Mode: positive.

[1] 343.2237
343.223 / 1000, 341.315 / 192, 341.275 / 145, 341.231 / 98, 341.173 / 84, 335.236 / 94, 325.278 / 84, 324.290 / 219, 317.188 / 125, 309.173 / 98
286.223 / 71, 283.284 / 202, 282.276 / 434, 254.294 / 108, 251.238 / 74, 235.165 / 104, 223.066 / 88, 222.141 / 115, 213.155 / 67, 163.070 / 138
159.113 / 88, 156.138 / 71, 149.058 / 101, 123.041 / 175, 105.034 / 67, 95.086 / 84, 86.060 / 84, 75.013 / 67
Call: Small ions: 159.113 C7H15N2O2+, 156.138 C9H18NO+, 86.060 C4H8NO+. No confident formula. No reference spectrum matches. Elutes at 555 s.

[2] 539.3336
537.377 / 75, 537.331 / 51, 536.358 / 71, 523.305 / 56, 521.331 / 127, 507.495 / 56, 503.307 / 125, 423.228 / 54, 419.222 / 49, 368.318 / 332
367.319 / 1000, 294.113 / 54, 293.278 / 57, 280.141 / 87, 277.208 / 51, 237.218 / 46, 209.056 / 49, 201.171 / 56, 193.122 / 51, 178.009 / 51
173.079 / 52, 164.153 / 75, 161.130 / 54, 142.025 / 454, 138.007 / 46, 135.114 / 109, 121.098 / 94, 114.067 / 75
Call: Likely the lipid LPG 20:1 (C26H51O9P, [M+H]+). Elutes at 562 s.
Annotated peaks: 423.228 C23H36O5P+ (loss of C3H16O4); 367.319 C23H43O3+ (loss of C3H9O6P); 209.056 C7H14O5P+; 193.122 C12H17O2+; 142.025 C6H6O4+•

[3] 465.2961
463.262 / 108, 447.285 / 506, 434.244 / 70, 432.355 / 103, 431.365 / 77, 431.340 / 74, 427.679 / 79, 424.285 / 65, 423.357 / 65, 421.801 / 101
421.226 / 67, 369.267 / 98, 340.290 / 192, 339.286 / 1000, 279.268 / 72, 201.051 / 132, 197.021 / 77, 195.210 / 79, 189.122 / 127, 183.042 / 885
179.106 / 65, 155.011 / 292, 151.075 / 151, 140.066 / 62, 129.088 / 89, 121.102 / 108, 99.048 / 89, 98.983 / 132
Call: Tentative composition C23H46O7P+. Elutes at 560 s.
Candidates for C23H45O7P [M+H]+, with the chance of each: 30% CCCCCCCCC=CCCCCCCCC(=O)OCC(O)COP(=O)(O)OCC; 21% CCCCCCCCC=CCCCCCCCC(=O)OCC(O)COP(=O)(OC)OC; 49% not listed
Annotated peaks: 447.285 C23H44O6P+ (loss of H2O); 279.268 C19H35O+ (loss of C4H11O6P); 201.051 C5H14O6P+; 197.021 C5H10O6P+; 195.210 C14H27+; 183.042 C5H12O5P+; 179.106 C11H15O2+; 155.011 C3H8O5P+; 151.075 C9H11O2+; 98.983 H4O4P+

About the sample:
Organism: Mus musculus
MS platform: maXis
Study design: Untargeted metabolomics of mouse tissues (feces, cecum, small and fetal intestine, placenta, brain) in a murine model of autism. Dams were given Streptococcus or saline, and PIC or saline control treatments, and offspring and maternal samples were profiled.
Data set: CalTech murine model autism study
Repository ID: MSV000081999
